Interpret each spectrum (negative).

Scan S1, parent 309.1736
{"peak_mz": [79.9573, 95.9524, 96.9600, 122.9758, 309.1738], "ab": [93, 26, 817, 29, 1000], "assignment": ["", "", "HO4S-", "", "precursor"]}
Annotation?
Likely C12-ae1s (tentative), CCCCCCCCCCCCOCCOS(=O)(=O)O or a close isomer (C14H30O5S, [M-H]-). Likely class: Organic sulfuric acids and derivatives. Estimated probability 0.81. Collision energy 27.5.
Candidates for C14H30O5S [M-H]-, with the chance of each: C12-ae1s (tentative), CCCCCCCCCCCCOCCOS(=O)(=O)O, p=0.81; none of these, p=0.19

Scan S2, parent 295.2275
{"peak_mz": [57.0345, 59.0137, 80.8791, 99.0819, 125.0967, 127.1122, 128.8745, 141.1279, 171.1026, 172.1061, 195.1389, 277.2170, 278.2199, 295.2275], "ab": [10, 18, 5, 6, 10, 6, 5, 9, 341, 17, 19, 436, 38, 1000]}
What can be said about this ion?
Composition C18H31O3-; not identified further. Collision energy 27.5.

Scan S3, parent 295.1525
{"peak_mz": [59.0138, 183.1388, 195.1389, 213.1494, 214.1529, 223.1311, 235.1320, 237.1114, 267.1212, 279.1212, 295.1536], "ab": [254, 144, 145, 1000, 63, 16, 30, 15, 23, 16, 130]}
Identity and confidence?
Low-mass fragments fit 59.0138 C2H3O2-. Candidate ion formulas, none certain: C14H22F3O3- 0.11. Collision energy 27.5.

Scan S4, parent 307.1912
{"peak_mz": [57.0343, 59.0137, 97.0655, 107.0866, 119.0864, 123.0820, 125.0605, 125.0972, 135.0813, 137.0971, 171.1022, 185.1172, 191.1441, 199.0973, 200.1051, 209.1534, 213.1128, 245.1908, 263.2016, 289.1806, 290.1842, 307.1910], "ab": [33, 37, 46, 219, 48, 45, 26, 122, 25, 86, 60, 25, 28, 234, 82, 25, 54, 222, 67, 390, 38, 1000], "assignment": ["C3H5O-", "C2H3O2-", "C6H9O-", "C8H11-", "C9H11-", "C8H11O-", "C7H9O2-", "C8H13O-", "C9H11O-", "C9H13O-", "C9H15O3-", "", "C13H19O-", "C10H15O4-", "", "", "", "C17H25O-", "C17H27O2-", "", "", "precursor"]}
Which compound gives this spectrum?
Composition C18H27O4-; not identified further. Likely class: Fatty Acyls. Estimated probability 1.00. Collision energy 27.5.

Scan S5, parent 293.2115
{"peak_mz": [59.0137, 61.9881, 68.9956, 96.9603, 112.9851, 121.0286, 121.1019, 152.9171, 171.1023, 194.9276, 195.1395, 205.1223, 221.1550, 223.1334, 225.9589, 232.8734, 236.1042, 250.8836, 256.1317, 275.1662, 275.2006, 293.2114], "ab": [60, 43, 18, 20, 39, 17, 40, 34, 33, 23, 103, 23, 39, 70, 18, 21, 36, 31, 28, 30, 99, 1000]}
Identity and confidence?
Ion formula probably C18H29O3-. Collision energy 27.5.

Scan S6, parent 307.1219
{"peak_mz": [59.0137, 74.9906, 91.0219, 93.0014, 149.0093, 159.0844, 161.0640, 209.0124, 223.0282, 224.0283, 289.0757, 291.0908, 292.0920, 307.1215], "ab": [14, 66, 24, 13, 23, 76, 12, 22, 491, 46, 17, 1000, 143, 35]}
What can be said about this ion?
Candidate ion formulas, none certain: C13H23O6S- 0.66; C16H20ClN2O2- 0.34. Top candidate: [M-H]- of C13H24O6S. If C13H23O6S-: fragment formulas: 291.0908 C12H19O6S-, 223.0282 C7H11O6S-, 159.0844 C8H15OS-, 74.9906 C2H3OS-. Collision energy 27.5.

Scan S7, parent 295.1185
{"peak_mz": [57.0345, 59.0138, 83.0501, 85.0293, 93.0344, 95.0502, 96.9598, 111.0451, 113.0608, 115.0397, 121.0294, 121.0661, 123.0812, 149.0970, 165.0918, 171.1176, 173.0455, 189.1283, 190.1314, 207.1391, 251.1285, 295.1178], "ab": [104, 181, 76, 64, 90, 257, 60, 231, 293, 62, 63, 88, 62, 128, 91, 84, 317, 909, 62, 76, 1000, 840], "assignment": ["C3H5O-", "C2H3O2-", "C5H7O-", "C4H5O2-", "C6H5O-", "C6H7O-", "", "C6H7O2-", "C6H9O2-", "C5H7O3-", "C7H5O2-", "C8H9O-", "C8H11O-", "C10H13O-", "C10H13O2-", "C13H15-", "C7H9O5-", "C13H17O-", "", "C13H19O2-", "", "precursor"]}
Which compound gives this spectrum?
C15H19O6-; most likely C15H20O6 as [M-H]-. No structure assigned. Likely class: Prenol lipids. Estimated probability 0.99. Collision energy 27.5.
Candidates for C15H20O6 [M-H]-, with the chance of each: CC(C=CC1(O)C2(C)CC(O)CC1(C)C(=O)O2)=CC(=O)O, p=0.10; none of these, p=0.90

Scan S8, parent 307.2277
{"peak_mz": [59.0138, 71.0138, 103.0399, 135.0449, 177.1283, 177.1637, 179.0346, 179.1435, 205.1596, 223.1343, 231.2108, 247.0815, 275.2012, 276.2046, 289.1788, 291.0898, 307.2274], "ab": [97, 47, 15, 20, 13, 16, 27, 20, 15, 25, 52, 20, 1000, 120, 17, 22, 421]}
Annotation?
C19H31O3-; most likely C19H32O3 as [M-H]-. No structure assigned. Collision energy 27.5.

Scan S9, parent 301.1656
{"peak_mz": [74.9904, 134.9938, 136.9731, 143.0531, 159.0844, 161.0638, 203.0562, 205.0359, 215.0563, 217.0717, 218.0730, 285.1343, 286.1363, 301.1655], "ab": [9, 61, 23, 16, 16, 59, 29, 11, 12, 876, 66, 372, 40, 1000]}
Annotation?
Candidate ion formulas, none certain: C15H25O6- 0.88. Top candidate: [M-H]- of C15H26O6. If C15H25O6-: peaks explained: 285.1343 C14H21O6-, 217.0717 C9H13O6-, 134.9938 C3H3O6-. Collision energy 27.5.

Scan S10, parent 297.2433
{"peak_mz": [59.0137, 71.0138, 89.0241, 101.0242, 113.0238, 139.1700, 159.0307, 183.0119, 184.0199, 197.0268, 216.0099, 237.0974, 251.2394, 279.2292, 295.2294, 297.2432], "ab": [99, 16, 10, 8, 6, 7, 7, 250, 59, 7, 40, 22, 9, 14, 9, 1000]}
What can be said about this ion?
Composition C18H33O3-; not identified further. Collision energy 27.5.

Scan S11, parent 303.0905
{"peak_mz": [79.9572, 96.9600, 303.0904], "ab": [15, 1000, 422], "assignment": ["", "HO4S-", "precursor"]}
What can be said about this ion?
C13H19O6S-; most likely C13H20O6S as [M-H]-. No structure assigned. Estimated probability 0.81. Collision energy 27.5.

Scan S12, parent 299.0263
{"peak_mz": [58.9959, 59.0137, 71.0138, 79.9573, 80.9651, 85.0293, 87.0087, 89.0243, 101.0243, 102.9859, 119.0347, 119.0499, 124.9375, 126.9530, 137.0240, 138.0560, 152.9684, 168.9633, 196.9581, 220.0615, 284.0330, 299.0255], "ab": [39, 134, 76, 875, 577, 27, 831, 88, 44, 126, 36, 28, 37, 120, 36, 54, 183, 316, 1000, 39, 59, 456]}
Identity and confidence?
Precursor loses C6H10O4 to 152.9684. Low-mass fragments fit 89.0243 C3H5O3-, 87.0087 C3H3O3-, 71.0138 C3H3O2-, 59.0137 C2H3O2-. Candidate ion formulas, none certain: C12H12ClN2O3S- 0.25. Collision energy 27.5.

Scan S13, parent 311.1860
{"peak_mz": [57.0344, 59.0137, 71.0137, 83.0503, 99.0815, 139.1124, 157.0296, 159.8589, 171.1023, 183.1387, 203.1423, 211.0389, 211.1339, 214.0631, 215.0653, 225.1483, 239.0357, 251.1134, 267.0289, 293.0080, 293.1784, 293.2113], "ab": [14, 1000, 17, 16, 13, 27, 27, 14, 50, 13, 14, 14, 19, 13, 14, 15, 14, 14, 45, 14, 22, 142], "assignment": ["", "C2H3O2-", "", "", "", "", "", "", "C9H15O3-", "", "", "", "", "", "", "", "", "", "", "", "", ""]}
Which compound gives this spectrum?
C17H27O5-; most likely C17H28O5 as [M-H]-. No structure assigned. Estimated probability 0.82. Collision energy 27.5.

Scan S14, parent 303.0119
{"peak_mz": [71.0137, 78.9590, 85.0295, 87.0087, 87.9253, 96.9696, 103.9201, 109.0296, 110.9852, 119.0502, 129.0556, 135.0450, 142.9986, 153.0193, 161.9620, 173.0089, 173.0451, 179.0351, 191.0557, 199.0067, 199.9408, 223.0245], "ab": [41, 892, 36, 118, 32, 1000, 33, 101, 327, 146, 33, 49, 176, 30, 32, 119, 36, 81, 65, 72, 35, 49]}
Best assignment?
Candidate ion formulas, none certain: C7H12O11P- 0.77. Top candidate: [M-H]- of C7H13O11P. If C7H12O11P-: main product ions: 173.0089 C6H5O6-, 142.9986 C5H3O5-, 110.9852 CH4O4P-, 109.0296 C6H5O2-, 96.9696 H2O4P-, 87.0087 C3H3O3-, 78.9590 O3P-, 71.0137 C3H3O2-. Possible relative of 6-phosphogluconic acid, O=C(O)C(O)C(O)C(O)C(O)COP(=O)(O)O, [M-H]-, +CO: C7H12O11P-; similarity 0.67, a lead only. Collision energy 27.5.

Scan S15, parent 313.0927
{"peak_mz": [55.0186, 57.0345, 59.0137, 71.0138, 73.0294, 83.0136, 85.0295, 93.0343, 99.0086, 101.0243, 106.0424, 107.0502, 108.0537, 113.0245, 121.0294, 129.0192, 147.0300, 151.0400, 152.0439, 161.0455, 191.0199, 253.0915], "ab": [41, 130, 144, 454, 154, 43, 1000, 47, 68, 247, 77, 872, 43, 168, 68, 79, 127, 587, 41, 133, 165, 52], "assignment": ["C3H3O-", "C3H5O-", "C2H3O2-", "C3H3O2-", "C3H5O2-", "C4H3O2-", "C4H5O2-", "C6H5O-", "C4H3O3-", "C4H5O3-", "", "C7H7O-", "", "C5H5O3-", "C7H5O2-", "C5H5O4-", "C5H7O5-", "C8H7O3-", "", "C6H9O5-", "C6H7O7-", ""]}
Best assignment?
Tentatively O=C(O)Cc1ccc(OC2OC(CO)C(O)C(O)C2O)cc1 or a related isomer (C14H18O8, [M-H]-). Likely class: Organooxygen compounds. Estimated probability 0.51. Collision energy 27.5.
Candidates for C14H18O8 [M-H]-, with the chance of each: O=C(O)Cc1ccc(OC2OC(CO)C(O)C(O)C2O)cc1, p=0.26; none of these, p=0.74

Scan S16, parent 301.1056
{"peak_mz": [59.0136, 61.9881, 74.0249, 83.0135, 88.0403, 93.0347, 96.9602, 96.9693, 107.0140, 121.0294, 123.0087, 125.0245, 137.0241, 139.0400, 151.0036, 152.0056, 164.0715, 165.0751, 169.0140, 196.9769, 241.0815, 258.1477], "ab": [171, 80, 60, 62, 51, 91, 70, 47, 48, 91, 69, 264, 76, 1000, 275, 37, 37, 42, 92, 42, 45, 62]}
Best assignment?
Candidate ion formulas, none certain: C10H22O8P- 0.77. If C10H22O8P-: fragments: 169.0140 C7H5O5-, 139.0400 C7H7O3-, 137.0241 C7H5O3-, 125.0245 C6H5O3-, 121.0294 C7H5O2-, 96.9693 H2O4P-, 93.0347 C6H5O-, 83.0135 C4H3O2-, 59.0136 C2H3O2-. Collision energy 27.5.

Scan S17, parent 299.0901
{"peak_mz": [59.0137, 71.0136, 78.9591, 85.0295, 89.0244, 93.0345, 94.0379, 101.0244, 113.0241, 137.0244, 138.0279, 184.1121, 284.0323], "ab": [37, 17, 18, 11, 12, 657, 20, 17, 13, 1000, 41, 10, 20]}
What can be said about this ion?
Candidate ion formulas, none certain: C10H20O8P- 0.59. If C10H20O8P-: main product ions: 137.0244 C7H5O3-, 93.0345 C6H5O-. Collision energy 27.5.

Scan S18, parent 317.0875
{"peak_mz": [57.0343, 59.0138, 67.0189, 71.0138, 80.9650, 81.0346, 85.0294, 93.0345, 96.9601, 111.0088, 111.0452, 137.0243, 143.0349, 143.0714, 155.0350, 173.0453, 174.0489, 199.1246, 273.1245, 317.0868], "ab": [10, 28, 55, 37, 12, 11, 10, 260, 11, 195, 38, 48, 75, 17, 45, 1000, 48, 11, 26, 21], "assignment": ["", "", "C4H3O-", "", "", "", "", "C6H5O-", "", "C5H3O3-", "", "C7H5O3-", "C6H7O4-", "", "C7H7O4-", "C7H9O5-", "", "", "", "precursor"]}
Best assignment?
Ion formula probably C13H17O9-. Estimated probability 0.79. Collision energy 27.5.

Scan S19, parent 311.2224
{"peak_mz": [57.0344, 59.0136, 97.0658, 123.0813, 125.0972, 139.1126, 141.0921, 141.1287, 153.0923, 155.1440, 157.1229, 167.1074, 171.1031, 185.1184, 199.0970, 200.1051, 249.2213, 265.2177, 267.2330, 275.2012, 293.2118, 311.2224], "ab": [7, 8, 7, 9, 50, 20, 21, 10, 14, 17, 13, 16, 19, 7, 7, 18, 25, 10, 13, 12, 66, 1000], "assignment": ["C3H5O-", "C2H3O2-", "C6H9O-", "C8H11O-", "C8H13O-", "C9H15O-", "C8H13O2-", "C9H17O-", "C9H13O2-", "C10H19O-", "C9H17O2-", "C10H15O2-", "C9H15O3-", "C10H17O3-", "", "", "", "C17H29O2-", "C17H31O2-", "", "", "precursor"]}
What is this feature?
Composition C18H31O4-; not identified further. Likely class: Fatty Acyls. Estimated probability 1.00. Collision energy 27.5.

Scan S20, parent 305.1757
{"peak_mz": [59.0138, 65.0397, 71.0502, 79.0553, 95.0502, 97.0659, 106.0424, 107.0502, 117.0709, 119.0501, 120.0583, 121.0663, 123.0814, 125.0972, 135.0815, 136.0846, 151.1126, 205.1589, 249.1493, 250.1524, 287.1650, 305.1755], "ab": [53, 34, 73, 124, 30, 148, 97, 26, 36, 26, 49, 43, 56, 180, 1000, 50, 25, 65, 462, 37, 129, 801], "assignment": ["C2H3O2-", "", "C4H7O-", "C6H7-", "", "C6H9O-", "", "", "", "", "", "C8H9O-", "C8H11O-", "C8H13O-", "C9H11O-", "", "", "", "C15H21O3-", "", "C18H23O3-", "precursor"]}
Identity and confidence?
Tentatively the lipid FA 18:5;O2 (C18H26O4, [M-H]-). Estimated probability 0.51. Collision energy 27.5.

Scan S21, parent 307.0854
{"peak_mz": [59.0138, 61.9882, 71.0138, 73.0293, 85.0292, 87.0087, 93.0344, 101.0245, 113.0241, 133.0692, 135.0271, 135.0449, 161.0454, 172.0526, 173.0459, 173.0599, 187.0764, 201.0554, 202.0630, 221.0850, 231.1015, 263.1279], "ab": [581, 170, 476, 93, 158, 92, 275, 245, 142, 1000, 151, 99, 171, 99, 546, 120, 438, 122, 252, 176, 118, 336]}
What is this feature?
Precursor loses C3H2O3 to 221.0850. Low-mass fragments fit 101.0245 C4H5O3-, 93.0344 C6H5O-, 87.0087 C3H3O3-, 85.0292 C4H5O2-, 73.0293 C3H5O2-, 71.0138 C3H3O2-, 59.0138 C2H3O2-. Candidate ion formulas, none certain: C12H19O7S- 0.14. Collision energy 27.5.

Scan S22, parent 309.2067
{"peak_mz": [57.0343, 123.0814, 125.0971, 127.1129, 137.0971, 141.0919, 153.0919, 153.1290, 155.1079, 171.1028, 185.1176, 199.0975, 200.1052, 201.1134, 247.2063, 263.2019, 265.2174, 273.1855, 281.2123, 291.1962, 292.1994, 309.2068], "ab": [8, 11, 54, 14, 7, 13, 20, 8, 8, 34, 9, 46, 53, 30, 65, 8, 11, 17, 12, 117, 17, 1000], "assignment": ["C3H5O-", "C8H11O-", "C8H13O-", "C8H15O-", "C9H13O-", "C8H13O2-", "C9H13O2-", "C10H17O-", "C9H15O2-", "C9H15O3-", "", "C10H15O4-", "", "C10H17O4-", "", "C17H27O2-", "C17H29O2-", "", "C17H29O3-", "", "", "precursor"]}
Identity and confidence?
Composition C18H29O4-; not identified further. Likely class: Fatty Acyls. Estimated probability 1.00. Collision energy 27.5.

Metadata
Species named by the depositors: Calystegia hederacea
Mass spectrometer: Q Exactive
Study: Reference metabolome of Calystegia hederacea, several tissues, redundant spectra removed
